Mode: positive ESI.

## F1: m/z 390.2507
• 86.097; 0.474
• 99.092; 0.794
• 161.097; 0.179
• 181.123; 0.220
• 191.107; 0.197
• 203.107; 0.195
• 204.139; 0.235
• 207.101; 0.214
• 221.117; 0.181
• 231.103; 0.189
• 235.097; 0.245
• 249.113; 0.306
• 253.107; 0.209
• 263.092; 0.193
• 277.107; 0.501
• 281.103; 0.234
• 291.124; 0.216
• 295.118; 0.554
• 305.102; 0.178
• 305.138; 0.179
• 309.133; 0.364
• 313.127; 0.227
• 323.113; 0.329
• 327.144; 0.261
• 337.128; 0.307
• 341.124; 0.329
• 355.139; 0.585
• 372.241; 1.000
Composition C20H32N5O3+; not identified further. A better scan would help confirm this. It comes off at 5.6 min.

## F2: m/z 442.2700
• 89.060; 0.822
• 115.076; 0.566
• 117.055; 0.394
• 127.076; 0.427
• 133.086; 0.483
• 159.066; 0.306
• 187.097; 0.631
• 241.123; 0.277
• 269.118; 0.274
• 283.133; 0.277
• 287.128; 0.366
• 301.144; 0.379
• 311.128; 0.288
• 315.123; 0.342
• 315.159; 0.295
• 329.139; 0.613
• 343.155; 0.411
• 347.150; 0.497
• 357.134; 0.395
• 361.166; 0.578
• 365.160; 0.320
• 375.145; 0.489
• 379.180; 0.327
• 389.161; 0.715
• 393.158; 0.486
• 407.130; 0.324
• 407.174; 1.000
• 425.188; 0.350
Low-mass fragments fit 159.066 C7H11O4+, 133.086 C6H13O3+, 127.076 C7H11O2+, 117.055 C5H9O3+, 115.076 C6H11O2+, 89.060 C4H9O2+. No confident formula. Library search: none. It comes off at 5.9 min.

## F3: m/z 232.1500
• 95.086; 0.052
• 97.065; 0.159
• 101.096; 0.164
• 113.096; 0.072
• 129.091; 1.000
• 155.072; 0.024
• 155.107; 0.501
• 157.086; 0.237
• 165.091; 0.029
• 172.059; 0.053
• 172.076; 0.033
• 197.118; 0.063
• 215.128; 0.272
Low-mass fragments fit 113.096 C7H13O+, 101.096 C6H13O+, 97.065 C6H9O+, 95.086 C7H11+. No confident formula. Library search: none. It comes off at 5.9 min.

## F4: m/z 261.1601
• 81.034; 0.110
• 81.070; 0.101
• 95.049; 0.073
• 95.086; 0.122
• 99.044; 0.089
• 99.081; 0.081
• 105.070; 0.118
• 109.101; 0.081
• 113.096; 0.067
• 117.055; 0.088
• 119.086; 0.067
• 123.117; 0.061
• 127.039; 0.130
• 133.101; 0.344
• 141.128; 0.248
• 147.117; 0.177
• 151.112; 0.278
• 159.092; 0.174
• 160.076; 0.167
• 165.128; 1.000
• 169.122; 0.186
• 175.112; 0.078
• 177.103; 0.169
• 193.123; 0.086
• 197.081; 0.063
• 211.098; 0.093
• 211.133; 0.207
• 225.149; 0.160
Likely formula C15H20N2O2 ([M+H]+, ion C15H21N2O2+). A better scan would help confirm this. (p = 0.80). It comes off at 6.1 min.
Peak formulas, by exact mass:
  81.034: C5H5O+
  81.070: C6H9+
  95.049: C6H7O+
  95.086: C7H11+
  99.044: C5H7O2+
  99.081: C6H11O+
  105.070: C8H9+
  109.101: C8H13+
  113.096: C7H13O+
  119.086: C9H11+
  123.117: C9H15+
  133.101: C10H13+
  141.128: C9H17O+
  147.117: C11H15+
  151.112: C10H15O+
  159.092: C10H11N2+
  160.076: C10H10NO+
  165.128: C11H17O+
  169.122: C10H17O2+
  175.112: C12H15O+
  177.103: C10H13N2O+
  193.123: C12H17O2+

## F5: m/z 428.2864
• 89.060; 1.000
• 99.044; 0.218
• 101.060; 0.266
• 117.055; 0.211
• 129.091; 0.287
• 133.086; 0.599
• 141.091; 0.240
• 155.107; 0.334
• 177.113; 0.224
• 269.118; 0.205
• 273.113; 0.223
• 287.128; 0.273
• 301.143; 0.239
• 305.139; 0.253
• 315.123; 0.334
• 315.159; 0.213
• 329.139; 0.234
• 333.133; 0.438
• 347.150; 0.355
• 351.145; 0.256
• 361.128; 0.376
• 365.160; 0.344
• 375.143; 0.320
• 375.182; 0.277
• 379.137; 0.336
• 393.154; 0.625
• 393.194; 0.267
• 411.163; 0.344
Likely formula C19H38O9 ([M+NH4]+, ion C19H42NO9+). Some main peaks are unassigned, so the spectrum may be mixed. It comes off at 6.1 min.

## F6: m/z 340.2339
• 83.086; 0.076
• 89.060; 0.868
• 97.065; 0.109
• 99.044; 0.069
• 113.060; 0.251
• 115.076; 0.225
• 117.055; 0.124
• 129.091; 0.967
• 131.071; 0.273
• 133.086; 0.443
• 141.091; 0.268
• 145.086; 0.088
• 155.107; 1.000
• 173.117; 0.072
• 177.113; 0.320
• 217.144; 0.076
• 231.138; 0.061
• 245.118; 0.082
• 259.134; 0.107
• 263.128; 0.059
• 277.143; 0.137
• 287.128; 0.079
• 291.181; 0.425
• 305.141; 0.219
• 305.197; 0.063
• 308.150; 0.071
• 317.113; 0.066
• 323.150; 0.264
Likely formula C15H30O7 ([M+NH4]+, ion C15H34NO7+). A better scan would help confirm this. (p = 0.91). It comes off at 6.1 min.
Peak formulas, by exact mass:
  83.086: C6H11+
  89.060: C4H9O2+
  97.065: C6H9O+
  99.044: C5H7O2+
  113.060: C6H9O2+
  115.076: C6H11O2+
  117.055: C5H9O3+
  129.091: C7H13O2+
  131.071: C6H11O3+
  133.086: C6H13O3+
  141.091: C8H13O2+
  145.086: C7H13O3+
  155.107: C9H15O2+
  173.117: C9H17O3+
  177.113: C8H17O4+
  291.181: C14H27O6+
  305.197: C15H29O6+

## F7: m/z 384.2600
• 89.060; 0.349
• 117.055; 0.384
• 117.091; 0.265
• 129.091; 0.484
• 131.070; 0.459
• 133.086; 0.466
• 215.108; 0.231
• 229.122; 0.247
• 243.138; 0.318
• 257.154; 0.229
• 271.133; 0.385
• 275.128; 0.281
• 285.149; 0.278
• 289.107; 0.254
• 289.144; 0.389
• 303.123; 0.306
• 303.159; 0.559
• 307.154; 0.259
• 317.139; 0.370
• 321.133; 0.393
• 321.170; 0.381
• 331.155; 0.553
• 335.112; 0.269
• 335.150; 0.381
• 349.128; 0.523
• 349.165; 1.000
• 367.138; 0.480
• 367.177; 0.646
Low-mass fragments fit 133.086 C6H13O3+, 131.070 C6H11O3+, 129.091 C7H13O2+, 117.091 C6H13O2+, 117.055 C5H9O3+, 89.060 C4H9O2+. No confident formula. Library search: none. It comes off at 6.1 min.

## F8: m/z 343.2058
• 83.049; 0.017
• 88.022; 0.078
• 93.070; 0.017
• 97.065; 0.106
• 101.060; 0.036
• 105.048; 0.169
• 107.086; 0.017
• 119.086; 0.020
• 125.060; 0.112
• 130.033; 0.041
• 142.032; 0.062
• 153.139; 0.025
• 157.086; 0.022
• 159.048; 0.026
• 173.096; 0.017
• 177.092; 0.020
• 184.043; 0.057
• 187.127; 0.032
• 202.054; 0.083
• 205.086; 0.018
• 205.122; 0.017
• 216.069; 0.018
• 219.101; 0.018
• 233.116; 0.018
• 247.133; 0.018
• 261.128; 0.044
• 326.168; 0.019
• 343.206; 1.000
Best ion formula, uncertain: C17H31N2O3S+. (p = 0.64). It comes off at 6.3 min.
Peak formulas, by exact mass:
  83.049: C5H7O+
  88.022: C3H6NS+
  93.070: C7H9+
  97.065: C6H9O+
  101.060: C5H9O2+
  105.048: C3H9N2S+
  107.086: C8H11+
  119.086: C9H11+
  125.060: C7H9O2+
  130.033: C5H8NOS+
  142.032: C6H8NOS+
  153.139: C9H17N2+
  157.086: C8H13O3+
  159.048: C7H11O2S+
  173.096: C12H13O+
  177.092: C11H13O2+
  184.043: C8H10NO2S+
  187.127: C9H19N2S+
  202.054: C8H12NO3S+
  205.122: C13H17O2+
  216.069: C9H14NO3S+
  261.128: C11H21N2O3S+
  343.206: C17H31N2O3S+ (precursor)

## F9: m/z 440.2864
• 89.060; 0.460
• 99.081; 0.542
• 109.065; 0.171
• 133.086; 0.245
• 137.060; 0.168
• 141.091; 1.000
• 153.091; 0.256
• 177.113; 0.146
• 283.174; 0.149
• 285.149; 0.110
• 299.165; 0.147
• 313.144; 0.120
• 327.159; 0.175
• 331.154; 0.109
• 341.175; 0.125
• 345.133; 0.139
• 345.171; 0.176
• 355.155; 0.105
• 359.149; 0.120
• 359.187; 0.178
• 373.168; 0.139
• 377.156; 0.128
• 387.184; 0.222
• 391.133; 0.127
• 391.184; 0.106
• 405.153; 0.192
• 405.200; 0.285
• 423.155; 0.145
Likely formula C20H38O9 ([M+NH4]+, ion C20H42NO9+). It comes off at 6.6 min.

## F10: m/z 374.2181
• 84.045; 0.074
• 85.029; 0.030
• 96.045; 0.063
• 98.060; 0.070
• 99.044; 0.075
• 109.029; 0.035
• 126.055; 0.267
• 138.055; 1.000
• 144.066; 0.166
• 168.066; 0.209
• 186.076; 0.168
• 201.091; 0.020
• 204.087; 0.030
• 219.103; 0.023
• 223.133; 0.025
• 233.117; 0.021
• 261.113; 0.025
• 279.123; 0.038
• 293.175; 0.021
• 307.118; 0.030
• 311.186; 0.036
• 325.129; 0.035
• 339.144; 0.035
Likely formula C18H31NO7 ([M+H]+, ion C18H32NO7+). (p = 0.86). It comes off at 6.7 min.
Peak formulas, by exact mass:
  84.045: C4H6NO+
  96.045: C5H6NO+
  98.060: C5H8NO+
  99.044: C5H7O2+
  126.055: C6H8NO2+
  138.055: C7H8NO2+
  144.066: C6H10NO3+
  168.066: C8H10NO3+
  186.076: C8H12NO4+

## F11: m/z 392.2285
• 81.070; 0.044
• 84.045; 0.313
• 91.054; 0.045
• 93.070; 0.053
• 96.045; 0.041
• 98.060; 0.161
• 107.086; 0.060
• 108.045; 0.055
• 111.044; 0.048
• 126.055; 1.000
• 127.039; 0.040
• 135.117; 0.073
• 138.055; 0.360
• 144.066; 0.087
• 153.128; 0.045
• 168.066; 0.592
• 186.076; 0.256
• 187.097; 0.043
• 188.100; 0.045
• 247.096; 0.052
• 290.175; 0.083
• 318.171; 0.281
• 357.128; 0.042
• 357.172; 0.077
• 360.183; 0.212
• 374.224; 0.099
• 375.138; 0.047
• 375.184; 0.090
Likely formula C18H33NO8 ([M+H]+, ion C18H34NO8+). Class: Organooxygen compounds. (p = 0.83). It comes off at 6.8 min.
Peak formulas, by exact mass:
  81.070: C6H9+
  84.045: C4H6NO+
  91.054: C7H7+
  93.070: C7H9+
  96.045: C5H6NO+
  98.060: C5H8NO+
  107.086: C8H11+
  108.045: C6H6NO+
  111.044: C6H7O2+
  126.055: C6H8NO2+
  127.039: C6H7O3+
  135.117: C10H15+
  138.055: C7H8NO2+
  144.066: C6H10NO3+
  153.128: C10H17O+
  168.066: C8H10NO3+
  186.076: C8H12NO4+
  187.097: C9H15O4+
  290.175: C17H24NO3+

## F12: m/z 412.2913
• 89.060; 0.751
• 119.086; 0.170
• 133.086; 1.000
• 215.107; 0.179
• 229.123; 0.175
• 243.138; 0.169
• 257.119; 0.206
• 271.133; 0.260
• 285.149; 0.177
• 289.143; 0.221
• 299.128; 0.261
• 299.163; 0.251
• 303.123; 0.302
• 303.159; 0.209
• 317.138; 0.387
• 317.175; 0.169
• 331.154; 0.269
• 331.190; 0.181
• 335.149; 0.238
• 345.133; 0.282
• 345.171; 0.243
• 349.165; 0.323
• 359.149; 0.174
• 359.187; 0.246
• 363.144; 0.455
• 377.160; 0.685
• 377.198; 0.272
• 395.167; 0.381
Composition C19H42NO8+; not identified further. A better scan would help confirm this. Some main peaks are unassigned, so the spectrum may be mixed. It comes off at 7.0 min.

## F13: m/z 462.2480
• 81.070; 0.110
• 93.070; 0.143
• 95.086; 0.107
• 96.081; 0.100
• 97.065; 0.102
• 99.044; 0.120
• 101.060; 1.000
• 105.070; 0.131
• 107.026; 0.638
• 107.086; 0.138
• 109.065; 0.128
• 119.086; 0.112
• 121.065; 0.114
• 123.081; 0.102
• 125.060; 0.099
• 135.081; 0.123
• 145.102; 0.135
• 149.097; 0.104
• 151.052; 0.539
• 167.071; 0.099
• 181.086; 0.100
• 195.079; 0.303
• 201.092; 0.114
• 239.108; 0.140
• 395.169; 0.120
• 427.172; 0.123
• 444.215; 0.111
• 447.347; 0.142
Best ion formula, uncertain: C25H36NO7+. A better scan would help confirm this. (p = 0.69). It comes off at 7.1 min.
Peak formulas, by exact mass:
  81.070: C6H9+
  93.070: C7H9+
  95.086: C7H11+
  96.081: C6H10N+
  97.065: C6H9O+
  99.044: C5H7O2+
  101.060: C5H9O2+
  105.070: C8H9+
  107.086: C8H11+
  109.065: C7H9O+
  119.086: C9H11+
  121.065: C8H9O+
  123.081: C8H11O+
  125.060: C7H9O2+
  135.081: C9H11O+
  145.102: C11H13+
  149.097: C10H13O+
  167.071: C9H11O3+
  181.086: C10H13O3+
  201.092: C13H13O2+
  239.108: C16H15O2+
  444.215: C25H32O7+•

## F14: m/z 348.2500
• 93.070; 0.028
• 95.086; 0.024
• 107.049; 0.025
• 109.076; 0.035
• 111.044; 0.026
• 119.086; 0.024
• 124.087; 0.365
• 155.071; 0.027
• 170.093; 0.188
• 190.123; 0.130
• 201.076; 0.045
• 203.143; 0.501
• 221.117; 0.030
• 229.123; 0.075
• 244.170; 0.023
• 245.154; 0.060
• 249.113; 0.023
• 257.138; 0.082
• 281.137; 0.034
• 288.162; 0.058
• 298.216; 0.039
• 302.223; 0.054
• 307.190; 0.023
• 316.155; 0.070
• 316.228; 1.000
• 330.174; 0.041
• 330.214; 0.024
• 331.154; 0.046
Low-mass fragments fit 124.087 C6H10N3+. No confident formula. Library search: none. It comes off at 7.3 min.

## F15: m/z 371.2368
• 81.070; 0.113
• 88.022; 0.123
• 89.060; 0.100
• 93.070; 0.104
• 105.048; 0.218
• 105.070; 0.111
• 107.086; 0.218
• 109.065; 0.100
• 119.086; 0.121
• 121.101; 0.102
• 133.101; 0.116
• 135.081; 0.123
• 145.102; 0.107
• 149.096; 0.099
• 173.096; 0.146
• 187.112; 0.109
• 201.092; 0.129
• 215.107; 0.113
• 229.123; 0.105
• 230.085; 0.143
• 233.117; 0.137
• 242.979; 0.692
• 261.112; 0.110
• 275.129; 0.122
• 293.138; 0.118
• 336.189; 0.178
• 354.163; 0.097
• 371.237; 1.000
Likely formula C19H34N2O3S ([M+H]+, ion C19H35N2O3S+). A better scan would help confirm this. (p = 0.79). It comes off at 7.4 min.
Peak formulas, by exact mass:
  81.070: C6H9+
  88.022: C3H6NS+
  93.070: C7H9+
  105.048: C3H9N2S+
  105.070: C8H9+
  107.086: C8H11+
  109.065: C7H9O+
  119.086: C9H11+
  121.101: C9H13+
  133.101: C10H13+
  135.081: C9H11O+
  145.102: C11H13+
  149.096: C10H13O+
  173.096: C12H13O+
  187.112: C13H15O+
  201.092: C13H13O2+
  230.085: C10H16NO3S+
  371.237: C19H35N2O3S+ (precursor)

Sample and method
Source given for the study: environmental samples
Acquired on: Q Exactive
Preparation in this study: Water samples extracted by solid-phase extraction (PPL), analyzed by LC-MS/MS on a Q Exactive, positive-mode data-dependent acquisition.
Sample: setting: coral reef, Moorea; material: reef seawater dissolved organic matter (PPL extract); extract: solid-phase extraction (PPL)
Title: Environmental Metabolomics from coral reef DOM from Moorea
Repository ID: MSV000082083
